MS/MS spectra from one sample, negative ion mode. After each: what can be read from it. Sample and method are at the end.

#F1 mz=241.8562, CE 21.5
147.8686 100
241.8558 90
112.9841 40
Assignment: Likely inorganic or metal-containing ion. A better scan would help confirm this. (p = 0.78). Observed at 27.3 min.

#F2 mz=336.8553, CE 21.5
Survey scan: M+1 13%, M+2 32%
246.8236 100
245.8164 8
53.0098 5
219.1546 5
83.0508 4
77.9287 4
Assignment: Likely inorganic or metal-containing ion. (p = 0.65). Observed at 27.2 min.

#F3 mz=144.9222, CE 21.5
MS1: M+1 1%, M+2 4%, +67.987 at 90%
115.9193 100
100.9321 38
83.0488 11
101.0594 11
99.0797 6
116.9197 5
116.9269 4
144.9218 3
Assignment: Likely inorganic or metal-containing ion. (p = 0.80). Observed at 27.2 min.

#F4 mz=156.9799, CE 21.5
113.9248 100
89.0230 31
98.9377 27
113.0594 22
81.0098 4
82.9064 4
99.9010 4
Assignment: Likely inorganic or metal-containing ion. A better scan would help confirm this. (p = 0.78) The spectrum may be mixed. Observed at 27.1 min.

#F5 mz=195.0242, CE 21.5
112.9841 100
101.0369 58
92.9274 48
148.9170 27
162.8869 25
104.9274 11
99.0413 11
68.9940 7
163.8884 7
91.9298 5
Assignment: Likely inorganic or metal-containing ion. (p = 0.80) The spectrum may be mixed. Observed at 27.3 min.

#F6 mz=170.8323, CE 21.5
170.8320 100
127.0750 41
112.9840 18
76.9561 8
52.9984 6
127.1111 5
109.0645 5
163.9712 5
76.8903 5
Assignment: Likely inorganic or metal-containing ion. A better scan would help confirm this. (p = 0.78) The spectrum may be mixed. Observed at 27.2 min.

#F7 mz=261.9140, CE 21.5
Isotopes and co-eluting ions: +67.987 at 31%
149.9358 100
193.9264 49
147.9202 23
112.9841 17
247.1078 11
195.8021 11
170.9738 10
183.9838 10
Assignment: Likely inorganic or metal-containing ion. (p = 0.80). Observed at 27.2 min.

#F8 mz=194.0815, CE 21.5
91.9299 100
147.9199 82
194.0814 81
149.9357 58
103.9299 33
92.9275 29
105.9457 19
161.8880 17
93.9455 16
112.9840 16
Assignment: Likely inorganic or metal-containing ion. (p = 0.80) The spectrum may be mixed. Observed at 27.2 min.

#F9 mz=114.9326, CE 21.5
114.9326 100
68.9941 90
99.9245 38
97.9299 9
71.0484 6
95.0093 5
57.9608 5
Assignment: Likely inorganic or metal-containing ion. A better scan would help confirm this. (p = 0.78) The spectrum may be mixed. Observed at 27.2 min.

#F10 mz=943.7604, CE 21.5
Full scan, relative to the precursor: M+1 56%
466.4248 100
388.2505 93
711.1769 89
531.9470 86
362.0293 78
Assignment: Ion formula probably C58H103O9-. A better scan would help confirm this. Much of the strong signal is not assigned to this ion. Observed at 27.3 min.

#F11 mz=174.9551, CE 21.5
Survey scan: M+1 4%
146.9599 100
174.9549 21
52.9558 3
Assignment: Likely inorganic or metal-containing ion. A better scan would help confirm this. (p = 0.78). Observed at 27.1 min.

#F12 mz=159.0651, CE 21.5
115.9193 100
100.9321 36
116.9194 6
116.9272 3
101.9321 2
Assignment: Likely inorganic or metal-containing ion. (p = 0.80) The spectrum may be mixed. Observed at 27.2 min.

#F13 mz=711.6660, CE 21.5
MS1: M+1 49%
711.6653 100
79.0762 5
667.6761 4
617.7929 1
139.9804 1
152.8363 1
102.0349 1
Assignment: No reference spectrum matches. No formula scored well. Neutral losses: CO2 to 667.6761. Observed at 27.2 min.

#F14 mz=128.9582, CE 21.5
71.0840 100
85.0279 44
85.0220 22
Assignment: Likely inorganic or metal-containing ion. A better scan would help confirm this. (p = 0.78) The spectrum may be mixed. Observed at 27.1 min.

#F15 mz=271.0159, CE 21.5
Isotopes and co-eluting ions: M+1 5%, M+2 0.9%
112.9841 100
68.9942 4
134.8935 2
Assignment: Likely inorganic or metal-containing ion. (p = 0.80). Observed at 27.2 min.

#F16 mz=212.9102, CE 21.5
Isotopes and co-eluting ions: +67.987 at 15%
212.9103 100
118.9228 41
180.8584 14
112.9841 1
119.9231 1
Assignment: Likely inorganic or metal-containing ion. (p = 0.80). Observed at 27.3 min.

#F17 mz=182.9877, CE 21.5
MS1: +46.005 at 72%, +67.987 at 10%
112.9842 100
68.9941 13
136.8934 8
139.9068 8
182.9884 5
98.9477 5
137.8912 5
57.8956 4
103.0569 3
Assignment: Likely inorganic or metal-containing ion. (p = 0.80). Observed at 27.2 min.

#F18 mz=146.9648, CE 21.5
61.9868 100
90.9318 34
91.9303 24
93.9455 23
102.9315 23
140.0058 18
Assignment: Likely inorganic or metal-containing ion. (p = 0.80) The spectrum may be mixed. Observed at 27.2 min.

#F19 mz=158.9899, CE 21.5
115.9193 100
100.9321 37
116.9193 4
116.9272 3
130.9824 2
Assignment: Likely inorganic or metal-containing ion. (p = 0.80) The spectrum may be mixed. Observed at 27.1 min.

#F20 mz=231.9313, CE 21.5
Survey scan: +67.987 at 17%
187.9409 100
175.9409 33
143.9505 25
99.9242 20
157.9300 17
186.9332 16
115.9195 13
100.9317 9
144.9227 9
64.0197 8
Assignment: Likely inorganic or metal-containing ion. (p = 0.80). Observed at 27.1 min.

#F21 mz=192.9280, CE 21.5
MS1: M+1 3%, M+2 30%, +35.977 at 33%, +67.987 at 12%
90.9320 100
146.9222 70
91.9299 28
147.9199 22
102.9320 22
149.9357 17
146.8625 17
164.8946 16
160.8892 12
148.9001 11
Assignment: Likely inorganic or metal-containing ion. (p = 0.80). Observed at 27.2 min.

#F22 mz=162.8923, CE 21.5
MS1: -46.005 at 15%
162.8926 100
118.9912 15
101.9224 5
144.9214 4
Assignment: Likely inorganic or metal-containing ion. A better scan would help confirm this. (p = 0.78). Observed at 27.2 min.

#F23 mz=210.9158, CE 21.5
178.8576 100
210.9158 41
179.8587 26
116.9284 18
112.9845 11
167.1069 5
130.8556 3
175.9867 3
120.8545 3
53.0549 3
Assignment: Likely inorganic or metal-containing ion. (p = 0.80) The spectrum may be mixed. Observed at 27.3 min.

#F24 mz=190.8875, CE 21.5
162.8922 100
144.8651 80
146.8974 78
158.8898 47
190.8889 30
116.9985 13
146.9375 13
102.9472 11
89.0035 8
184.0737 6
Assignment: Likely inorganic or metal-containing ion. (p = 0.80) The spectrum may be mixed. Observed at 27.2 min.

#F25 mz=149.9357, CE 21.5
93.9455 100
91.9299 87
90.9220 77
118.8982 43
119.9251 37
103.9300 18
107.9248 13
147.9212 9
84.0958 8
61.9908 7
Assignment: Likely inorganic or metal-containing ion. (p = 0.80). Observed at 27.2 min.

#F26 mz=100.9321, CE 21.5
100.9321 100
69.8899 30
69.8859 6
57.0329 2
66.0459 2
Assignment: Likely inorganic or metal-containing ion. (p = 0.65). Observed at 27.2 min.

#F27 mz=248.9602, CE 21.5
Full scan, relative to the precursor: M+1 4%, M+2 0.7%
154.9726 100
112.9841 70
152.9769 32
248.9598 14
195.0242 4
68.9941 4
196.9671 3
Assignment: Likely inorganic or metal-containing ion. (p = 0.80). Observed at 27.2 min.

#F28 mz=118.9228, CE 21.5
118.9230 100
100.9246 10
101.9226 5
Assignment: Likely inorganic or metal-containing ion. A better scan would help confirm this. (p = 0.78) The spectrum may be mixed. Observed at 27.2 min.

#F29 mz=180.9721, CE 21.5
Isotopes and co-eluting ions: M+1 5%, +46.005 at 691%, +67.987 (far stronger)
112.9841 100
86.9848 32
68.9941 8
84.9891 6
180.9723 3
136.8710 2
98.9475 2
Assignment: Likely inorganic or metal-containing ion. (p = 0.80). Observed at 27.3 min.

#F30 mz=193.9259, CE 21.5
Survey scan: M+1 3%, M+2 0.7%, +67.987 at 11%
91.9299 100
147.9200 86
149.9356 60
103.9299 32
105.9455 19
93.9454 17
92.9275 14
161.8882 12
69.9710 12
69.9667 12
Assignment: Likely inorganic or metal-containing ion. (p = 0.80). Observed at 27.2 min.

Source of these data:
Organism or sample type: Solanum lycopersicum
MS platform: Thermo Q Exactive Plus Orbitrap
Preparation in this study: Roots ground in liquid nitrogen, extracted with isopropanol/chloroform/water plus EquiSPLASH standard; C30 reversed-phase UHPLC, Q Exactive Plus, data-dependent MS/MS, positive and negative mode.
Sample: material: roots; treatment: hypoxia (48 h waterlogging); method: C30 reversed phase, negative mode; extract: isopropanol/chloroform/methanol lipid extraction; strain: Moneymaker
Project: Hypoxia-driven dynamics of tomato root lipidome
